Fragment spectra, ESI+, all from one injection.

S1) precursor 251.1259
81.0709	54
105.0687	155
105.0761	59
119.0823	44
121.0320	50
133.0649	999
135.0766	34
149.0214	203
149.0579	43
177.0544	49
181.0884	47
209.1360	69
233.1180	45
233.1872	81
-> Ion formula probably C14H19O4+. The call may need more than this one scan. Retention 60 s.
Fragment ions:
- 81.0709 C6H9+ (loss of C8H10O4)
- 105.0687 C8H9+ (loss of C6H10O4)
- 133.0649 C9H9O+ (loss of C5H10O3)
- 177.0544 C10H9O3+ (loss of C4H10O)
- 233.1180 C14H17O3+ (loss of H2O)
Structure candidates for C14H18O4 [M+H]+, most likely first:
- delta-CEHC, Cc1cc(O)cc2c1OC(C)(CCC(=O)O)CC2 (0.12)
- Ketidocillinone A, CC(=CCC(=O)O)CCc1cc(O)c(C)cc1O (0.03)
- not listed (0.85)

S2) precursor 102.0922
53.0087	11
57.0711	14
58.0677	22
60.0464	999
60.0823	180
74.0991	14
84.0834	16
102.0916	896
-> Ion formula probably C5H12NO+. Retention 63 s.

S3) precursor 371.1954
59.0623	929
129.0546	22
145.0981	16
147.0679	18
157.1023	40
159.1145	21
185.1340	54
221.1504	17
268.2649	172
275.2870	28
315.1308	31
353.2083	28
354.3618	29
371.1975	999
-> The ion is C21H27N2O4+. This ion alone may not settle the call. Retention 64 s.

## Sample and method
Source given for the study: Homo sapiens
Run details: neuropathy: Neuropathy; method: reversed-phase LC-MS QTOF positive mode; clinical group: Diabetic
Data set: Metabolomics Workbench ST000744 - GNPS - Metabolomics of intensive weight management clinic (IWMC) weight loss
